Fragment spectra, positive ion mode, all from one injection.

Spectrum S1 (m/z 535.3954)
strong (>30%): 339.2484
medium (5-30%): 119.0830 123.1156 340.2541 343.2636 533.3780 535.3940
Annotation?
Candidate ion formulas, none certain: C32H55O6+ (100% of fragment height). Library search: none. Retention 526 s.

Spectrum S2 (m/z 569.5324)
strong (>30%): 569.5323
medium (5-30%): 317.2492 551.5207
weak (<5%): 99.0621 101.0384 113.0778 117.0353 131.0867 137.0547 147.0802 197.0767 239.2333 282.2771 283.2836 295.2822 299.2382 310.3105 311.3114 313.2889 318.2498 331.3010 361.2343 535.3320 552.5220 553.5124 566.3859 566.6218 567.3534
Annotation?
Losses from the precursor: H2O to 551.5207. No formula scored well. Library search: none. Retention 537 s.

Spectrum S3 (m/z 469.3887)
strong (>30%): 161.1323 [C12H17+] 291.2293 415.3566 [C28H47O2+ loss of 3 H2O] 416.3578
medium (5-30%): 85.0273 [C4H5O2+] 93.0681 [C7H9+] 95.0842 [C7H11+] 107.0850 [C8H11+] 109.0996 [C8H13+] 119.0833 [C9H11+] 121.0984 [C9H13+] 123.1162 [C9H15+] 133.0997 [C10H13+] 135.1156 [C10H15+] 137.1311 [C10H17+] 147.1143 [C11H15+] 149.1303 [C11H17+] 163.1470 [C12H19+] 165.1254 [C11H17O+] 167.1416 [C11H19O+] 175.1458 [C13H19+] 191.1798 203.1775 [C15H23+] 292.2361 331.3384 397.3432 [C28H45O+ loss of H8O4] 405.3701 [C27H49O2+ loss of CH2O2 + H2O] 433.3669 [C28H49O3+ loss of 2 H2O]
Annotation?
Tentative composition C28H53O5+. A better scan would help confirm this. Estimated probability 0.68. Retention 538 s.

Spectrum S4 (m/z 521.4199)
strong (>30%): 81.0696 [C6H9+] 95.0847 [C7H11+] 97.1002 [C7H13+] 111.0412 [C6H7O2+] 111.1161 [C8H15+] 123.1135 133.1004 [C10H13+] 145.1019 147.0803 [C10H11O+] 163.1448 [C12H19+] 175.1473 [C13H19+] 189.1599 [C14H21+] 235.0922 [C13H15O4+] 245.2203 333.2774 [C22H37O2+] 377.3354 [C25H45O2+] 391.3529 [C26H47O2+] 467.3896 486.3962 518.8459 519.2601 519.4006
Identity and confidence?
Tentative composition C32H57O5+. A better scan would help confirm this. Estimated probability 0.76. Retention 540 s.

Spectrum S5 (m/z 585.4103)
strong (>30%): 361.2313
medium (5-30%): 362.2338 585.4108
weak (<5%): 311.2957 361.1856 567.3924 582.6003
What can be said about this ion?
Candidate ion formulas, none certain: C31H57N2O8+ (82% of fragment height). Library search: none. Retention 547 s.

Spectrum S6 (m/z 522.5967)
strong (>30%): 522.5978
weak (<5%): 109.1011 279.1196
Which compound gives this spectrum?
Tentative composition C36H76N+. A better scan would help confirm this. Retention 548 s.

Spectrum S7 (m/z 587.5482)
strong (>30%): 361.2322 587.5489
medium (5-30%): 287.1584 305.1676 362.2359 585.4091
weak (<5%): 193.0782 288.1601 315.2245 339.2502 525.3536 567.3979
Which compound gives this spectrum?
Ion formula C36H72N2NaO2+; adduct and structure open. Another ion of the same compound would help confirm this. Retention 553 s.

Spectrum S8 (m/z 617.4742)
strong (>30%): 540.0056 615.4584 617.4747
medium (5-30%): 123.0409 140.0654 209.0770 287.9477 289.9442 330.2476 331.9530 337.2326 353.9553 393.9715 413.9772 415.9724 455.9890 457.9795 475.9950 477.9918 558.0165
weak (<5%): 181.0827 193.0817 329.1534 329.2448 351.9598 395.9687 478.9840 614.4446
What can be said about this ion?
Tentative composition C36H66NaO6+. A better scan would help confirm this. Some main peaks are unassigned, so the spectrum may be mixed. Retention 573 s.

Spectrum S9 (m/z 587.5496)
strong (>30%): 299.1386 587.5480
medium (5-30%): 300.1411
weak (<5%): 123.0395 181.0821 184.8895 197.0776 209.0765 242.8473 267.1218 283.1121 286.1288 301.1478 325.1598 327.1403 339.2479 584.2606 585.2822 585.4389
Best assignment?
Ion formula C36H72N2NaO2+; adduct and structure open. Another ion of the same compound would help confirm this. Retention 574 s.

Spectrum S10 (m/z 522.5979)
strong (>30%): 522.5984
medium (5-30%): 298.3471 [C20H44N+]
weak (<5%): 80.9458 258.1529 270.3146 [C18H40N+]
What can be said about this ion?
Tentative composition C36H76N+. Estimated probability 0.74. Retention 580 s.
Possible structures for C36H76N [M]+ (probability): hexadecyl-dimethyl-octadecylazanium, CCCCCCCCCCCCCCCCCC[N+](C)(C)CCCCCCCCCCCCCCCC (22%) | hexadecan-2-yl-dimethyl-octadecylazanium, CCCCCCCCCCCCCCCCCC[N+](C)(C)C(C)CCCCCCCCCCCCCC (5%) | hexadecyl-dimethyl-octadecan-2-ylazanium, CCCCCCCCCCCCCCCCC(C)[N+](C)(C)CCCCCCCCCCCCCCCC (5%) | none of these (68%)

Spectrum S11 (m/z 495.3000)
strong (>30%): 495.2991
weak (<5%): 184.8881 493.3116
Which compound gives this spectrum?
Ion formula C29H45NaO3P+; adduct and structure open. Another ion of the same compound would help confirm this. Retention 590 s.

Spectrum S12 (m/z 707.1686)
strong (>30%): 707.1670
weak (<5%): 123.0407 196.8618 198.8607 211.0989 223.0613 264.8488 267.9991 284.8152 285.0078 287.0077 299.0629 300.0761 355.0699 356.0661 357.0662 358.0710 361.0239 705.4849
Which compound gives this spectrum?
Reads as siloxane background ion. A better scan would help confirm this. Estimated probability 0.93. Retention 605 s.

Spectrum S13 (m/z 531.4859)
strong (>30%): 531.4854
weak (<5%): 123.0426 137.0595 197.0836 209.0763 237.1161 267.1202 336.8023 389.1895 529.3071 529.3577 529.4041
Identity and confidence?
Ion formula C32H64N2NaO2+; adduct and structure open. Another ion of the same compound would help confirm this. Retention 671 s.

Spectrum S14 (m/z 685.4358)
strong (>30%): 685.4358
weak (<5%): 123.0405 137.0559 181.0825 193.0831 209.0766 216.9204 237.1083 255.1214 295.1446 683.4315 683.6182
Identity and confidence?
Ion formula C42H63NaO4P+; adduct and structure open. Another ion of the same compound would help confirm this. Retention 713 s.

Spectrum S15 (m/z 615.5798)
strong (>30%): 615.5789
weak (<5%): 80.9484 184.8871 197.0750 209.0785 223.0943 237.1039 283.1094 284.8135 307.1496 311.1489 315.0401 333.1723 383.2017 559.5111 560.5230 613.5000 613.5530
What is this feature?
Tentative composition C38H76N2NaO2+. Another ion of the same compound would help confirm this. Retention 717 s.

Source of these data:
Organism: Homo sapiens
MS platform: maXis
Preparation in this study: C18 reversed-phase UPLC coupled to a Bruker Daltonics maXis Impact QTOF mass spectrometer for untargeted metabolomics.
Method: C18 RP-UPLC, Bruker maXis Impact
Title: ONR Fecal match - ONR Plasma match
Keywords: human feces, human plasma
